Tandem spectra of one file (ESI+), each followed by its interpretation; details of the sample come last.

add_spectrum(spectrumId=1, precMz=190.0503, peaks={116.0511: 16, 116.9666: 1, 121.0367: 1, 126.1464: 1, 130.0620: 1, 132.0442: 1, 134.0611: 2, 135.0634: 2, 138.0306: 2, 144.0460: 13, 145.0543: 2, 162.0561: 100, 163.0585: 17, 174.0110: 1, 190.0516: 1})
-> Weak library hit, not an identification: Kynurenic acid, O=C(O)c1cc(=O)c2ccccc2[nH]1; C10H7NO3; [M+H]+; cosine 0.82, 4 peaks. Candidate ion formulas, none certain: C10H8NO3+ (40% of fragment height). If right, neutral C10H7NO3, [M+H]+. Mass differences fit CO to 162.0561, CH2O2 to 144.0460, C2H2O3 to 116.0511. It comes off at 74 s.

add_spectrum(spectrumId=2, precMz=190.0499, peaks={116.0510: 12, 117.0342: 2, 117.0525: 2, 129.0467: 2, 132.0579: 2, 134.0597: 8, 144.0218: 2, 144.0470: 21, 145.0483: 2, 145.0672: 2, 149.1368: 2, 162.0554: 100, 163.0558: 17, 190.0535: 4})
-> Tentative composition C10H8NO3+. This spectrum alone may not be enough to confirm it. It comes off at 75 s.
Peak formulas, by exact mass: 134.0597: C8H8NO+ (C2O2 lost); 162.0554: C9H8NO2+ (CO lost)
Possible structures for C10H7NO3 [M+H]+ (probability): Kynurenic acid, O=C(O)c1cc(=O)c2ccccc2[nH]1 (0.50); 8-hydroxy-2-quinolinecarboxylic acid, O=C(O)c1ccc2cccc(O)c2n1 (0.03); none of these (0.47)

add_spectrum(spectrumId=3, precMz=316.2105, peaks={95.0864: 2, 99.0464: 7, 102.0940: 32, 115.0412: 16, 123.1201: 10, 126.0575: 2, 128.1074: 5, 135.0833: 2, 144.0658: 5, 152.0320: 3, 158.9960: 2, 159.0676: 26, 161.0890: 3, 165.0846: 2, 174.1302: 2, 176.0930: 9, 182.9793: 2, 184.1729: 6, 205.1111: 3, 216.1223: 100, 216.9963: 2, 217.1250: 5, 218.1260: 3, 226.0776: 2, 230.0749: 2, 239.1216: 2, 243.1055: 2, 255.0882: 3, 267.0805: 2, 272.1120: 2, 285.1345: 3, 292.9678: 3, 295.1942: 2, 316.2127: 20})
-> [M+H]+ of C16H29NO5; best candidate, uncertain: COC(=O)CCC(=O)OCCN1C(C)(C)CC(O)CC1(C)C. Likely class: Fatty Acyls. A better scan would help confirm this. It comes off at 86 s.
Peak formulas, by exact mass: 115.0412: C8H5N+•; 128.1074: C7H14NO+; 144.0658: C6H10NO3+; 159.0676: C10H9NO+•; 176.0930: C7H14NO4+; 216.1223: C10H18NO4+; 316.2127: C16H30NO5+ precursor
Possible structures for C16H29NO5 [M+H]+ (probability): COC(=O)CCC(=O)OCCN1C(C)(C)CC(O)CC1(C)C (0.67); C=C(CC(=O)OC)OOCCN1C(C)(C)CC(O)CC1(C)C (0.03); none of these (0.30)

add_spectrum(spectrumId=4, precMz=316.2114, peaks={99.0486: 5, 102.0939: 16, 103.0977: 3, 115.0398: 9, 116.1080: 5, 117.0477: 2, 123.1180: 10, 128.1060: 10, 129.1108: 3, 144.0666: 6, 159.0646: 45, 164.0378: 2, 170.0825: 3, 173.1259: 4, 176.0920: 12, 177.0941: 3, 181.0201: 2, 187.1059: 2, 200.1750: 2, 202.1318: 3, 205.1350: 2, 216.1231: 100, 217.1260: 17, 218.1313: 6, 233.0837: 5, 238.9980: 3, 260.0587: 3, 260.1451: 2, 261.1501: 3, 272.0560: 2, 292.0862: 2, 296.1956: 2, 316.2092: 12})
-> [M+H]+ of C16H29NO5; best candidate, uncertain: COC(=O)CCC(=O)OCCN1C(C)(C)CC(O)CC1(C)C. It comes off at 88 s.
Peak formulas, by exact mass: 115.0398: C5H7O3+; 116.1080: C6H14NO+; 123.1180: C9H15+; 144.0666: C6H10NO3+; 159.0646: C7H11O4+; 176.0920: C7H14NO4+; 216.1231: C10H18NO4+; 316.2092: C16H30NO5+ precursor
Possible structures for C16H29NO5 [M+H]+ (probability): COC(=O)CCC(=O)OCCN1C(C)(C)CC(O)CC1(C)C (0.60); none of these (0.40)

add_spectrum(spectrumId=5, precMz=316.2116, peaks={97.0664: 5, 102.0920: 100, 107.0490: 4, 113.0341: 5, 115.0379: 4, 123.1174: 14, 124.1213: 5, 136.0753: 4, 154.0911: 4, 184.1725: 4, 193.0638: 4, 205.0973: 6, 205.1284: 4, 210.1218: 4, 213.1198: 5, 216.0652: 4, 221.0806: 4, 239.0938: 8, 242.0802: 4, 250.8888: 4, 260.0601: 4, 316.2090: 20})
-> Ion C16H30NO5+, likely [M+H]+ of C16H29NO5; structure open. A better scan would help confirm this. It comes off at 129 s.
Peak formulas, by exact mass: 102.0920: C5H12NO+; 123.1174: C9H15+; 136.0753: C8H10NO+; 316.2090: C16H30NO5+ precursor
Possible structures for C16H29NO5 [M+H]+ (probability): COC(=O)CCC(=O)OCCN1C(C)(C)CC(O)CC1(C)C (0.09); CC1(C)CC(OC(=O)CCCC(=O)O)CC(C)(C)N1CCO (in silico) (0.03); none of these (0.88)

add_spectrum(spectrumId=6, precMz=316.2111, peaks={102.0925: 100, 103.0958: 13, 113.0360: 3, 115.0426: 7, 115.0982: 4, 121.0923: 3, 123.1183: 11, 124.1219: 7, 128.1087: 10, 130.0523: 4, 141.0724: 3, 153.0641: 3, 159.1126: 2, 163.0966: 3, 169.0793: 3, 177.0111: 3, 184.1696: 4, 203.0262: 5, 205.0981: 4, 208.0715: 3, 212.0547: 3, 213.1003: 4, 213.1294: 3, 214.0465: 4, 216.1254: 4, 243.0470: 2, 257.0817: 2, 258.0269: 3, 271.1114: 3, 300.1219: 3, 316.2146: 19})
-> The ion is C16H30NO5+. A better scan would help confirm this. It comes off at 131 s.
Peak formulas, by exact mass: 102.0925: C5H12NO+; 184.1696: C11H22NO+; 316.2146: C16H30NO5+ precursor

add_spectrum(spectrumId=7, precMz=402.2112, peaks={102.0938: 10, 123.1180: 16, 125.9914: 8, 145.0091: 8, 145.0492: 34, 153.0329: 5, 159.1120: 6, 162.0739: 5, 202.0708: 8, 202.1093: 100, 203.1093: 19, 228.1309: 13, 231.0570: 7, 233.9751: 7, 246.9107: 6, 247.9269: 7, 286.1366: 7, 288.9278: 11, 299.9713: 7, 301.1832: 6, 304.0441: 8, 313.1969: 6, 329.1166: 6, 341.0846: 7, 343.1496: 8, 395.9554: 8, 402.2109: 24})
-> The ion is C19H32NO8+. A better scan would help confirm this. It comes off at 133 s.

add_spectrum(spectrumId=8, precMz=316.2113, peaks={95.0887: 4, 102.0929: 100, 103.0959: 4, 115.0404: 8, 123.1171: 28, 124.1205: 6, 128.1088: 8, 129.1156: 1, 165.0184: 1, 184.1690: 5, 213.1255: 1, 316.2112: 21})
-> The ion is C16H30NO5+. A better scan would help confirm this. Much of the strong signal is not assigned to this ion. It comes off at 137 s.

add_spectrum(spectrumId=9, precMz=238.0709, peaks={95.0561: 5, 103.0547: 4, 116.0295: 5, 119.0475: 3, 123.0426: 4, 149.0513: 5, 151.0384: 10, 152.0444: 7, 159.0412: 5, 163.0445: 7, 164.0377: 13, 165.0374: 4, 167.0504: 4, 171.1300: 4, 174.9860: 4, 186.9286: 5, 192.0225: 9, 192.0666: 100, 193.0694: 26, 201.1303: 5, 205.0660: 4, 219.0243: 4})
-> Ion C11H12NO5+, likely [M+H]+ of C11H11NO5; structure open. A better scan would help confirm this. It comes off at 137 s.
Peak formulas, by exact mass: 103.0547: C8H7+; 151.0384: C8H7O3+ (C3H5NO2 lost); 192.0666: C10H10NO3+ (CH2O2 lost)

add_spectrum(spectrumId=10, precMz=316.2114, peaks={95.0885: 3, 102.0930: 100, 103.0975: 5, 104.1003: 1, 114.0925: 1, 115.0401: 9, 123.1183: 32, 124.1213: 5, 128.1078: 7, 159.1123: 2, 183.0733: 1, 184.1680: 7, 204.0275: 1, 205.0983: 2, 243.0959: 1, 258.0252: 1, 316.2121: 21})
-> The ion is C16H30NO5+. A better scan would help confirm this. Much of the strong signal is not assigned to this ion. It comes off at 138 s.

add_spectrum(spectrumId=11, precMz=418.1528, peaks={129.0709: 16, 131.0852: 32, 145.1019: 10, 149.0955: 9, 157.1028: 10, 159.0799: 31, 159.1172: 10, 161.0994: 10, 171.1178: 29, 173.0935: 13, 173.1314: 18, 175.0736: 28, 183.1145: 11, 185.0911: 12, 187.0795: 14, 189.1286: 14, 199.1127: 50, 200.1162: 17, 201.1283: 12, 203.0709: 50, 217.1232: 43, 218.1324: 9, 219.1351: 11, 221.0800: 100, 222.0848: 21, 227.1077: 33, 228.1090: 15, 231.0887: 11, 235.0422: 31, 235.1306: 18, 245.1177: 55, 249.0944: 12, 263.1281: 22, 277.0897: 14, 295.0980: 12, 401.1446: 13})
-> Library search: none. No confident formula. Low-mass fragments fit 171.1178 C13H15+, 159.1172 C12H15+, 145.1019 C11H13+, 131.0852 C10H11+, 129.0709 C10H9+. It comes off at 141 s.

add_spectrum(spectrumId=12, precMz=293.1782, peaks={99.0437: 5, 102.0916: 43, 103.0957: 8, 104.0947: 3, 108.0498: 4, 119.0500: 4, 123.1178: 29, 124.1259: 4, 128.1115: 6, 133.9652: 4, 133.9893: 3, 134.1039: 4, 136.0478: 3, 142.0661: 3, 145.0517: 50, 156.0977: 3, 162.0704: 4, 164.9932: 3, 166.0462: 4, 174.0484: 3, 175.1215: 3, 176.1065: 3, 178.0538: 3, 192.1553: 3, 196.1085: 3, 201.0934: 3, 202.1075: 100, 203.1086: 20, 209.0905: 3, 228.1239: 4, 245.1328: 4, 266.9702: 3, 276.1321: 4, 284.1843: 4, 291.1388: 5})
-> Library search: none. No confident formula. Low-mass fragments fit 123.1178 C9H15+. It comes off at 153 s.

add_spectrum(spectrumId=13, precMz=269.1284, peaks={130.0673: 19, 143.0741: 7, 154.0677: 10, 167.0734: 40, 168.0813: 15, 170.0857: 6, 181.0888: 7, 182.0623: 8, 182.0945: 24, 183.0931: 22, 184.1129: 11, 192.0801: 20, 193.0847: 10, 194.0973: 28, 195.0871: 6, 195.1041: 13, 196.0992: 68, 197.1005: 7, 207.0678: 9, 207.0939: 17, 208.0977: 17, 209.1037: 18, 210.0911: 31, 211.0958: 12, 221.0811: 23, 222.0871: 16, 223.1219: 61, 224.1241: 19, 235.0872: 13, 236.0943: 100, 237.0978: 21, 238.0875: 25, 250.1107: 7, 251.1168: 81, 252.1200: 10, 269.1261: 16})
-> The ion is C16H17N2O2+. A better scan would help confirm this. It comes off at 154 s.

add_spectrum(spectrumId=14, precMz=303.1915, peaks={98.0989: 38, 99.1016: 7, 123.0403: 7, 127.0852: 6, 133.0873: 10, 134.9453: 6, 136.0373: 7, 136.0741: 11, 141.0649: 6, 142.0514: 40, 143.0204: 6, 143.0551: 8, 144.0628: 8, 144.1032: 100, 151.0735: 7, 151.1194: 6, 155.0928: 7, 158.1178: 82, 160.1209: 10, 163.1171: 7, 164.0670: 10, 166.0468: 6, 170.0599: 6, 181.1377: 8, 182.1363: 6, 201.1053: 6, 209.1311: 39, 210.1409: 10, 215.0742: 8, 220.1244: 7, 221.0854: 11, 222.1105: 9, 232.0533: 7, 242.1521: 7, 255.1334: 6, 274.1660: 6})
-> Tentative composition C14H27N2O5+. A better scan would help confirm this. It comes off at 156 s.

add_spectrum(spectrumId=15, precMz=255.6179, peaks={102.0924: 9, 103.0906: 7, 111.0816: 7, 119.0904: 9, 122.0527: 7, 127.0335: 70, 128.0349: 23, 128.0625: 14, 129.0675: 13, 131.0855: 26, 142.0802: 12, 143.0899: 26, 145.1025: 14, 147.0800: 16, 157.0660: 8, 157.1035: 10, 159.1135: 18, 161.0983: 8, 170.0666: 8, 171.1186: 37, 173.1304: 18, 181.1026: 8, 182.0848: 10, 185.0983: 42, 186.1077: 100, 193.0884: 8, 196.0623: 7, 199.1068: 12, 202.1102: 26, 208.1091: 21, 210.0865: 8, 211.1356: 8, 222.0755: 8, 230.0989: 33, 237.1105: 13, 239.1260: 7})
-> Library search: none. No confident formula. It comes off at 161 s.

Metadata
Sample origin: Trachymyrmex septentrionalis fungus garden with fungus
Instrument: maXis
Strain: JKS1884
Method: C18 reverse phase, ESI positive, maXis Q-TOF
Material: fungus garden
Extract: dichloromethane-methanol 2:1
Title: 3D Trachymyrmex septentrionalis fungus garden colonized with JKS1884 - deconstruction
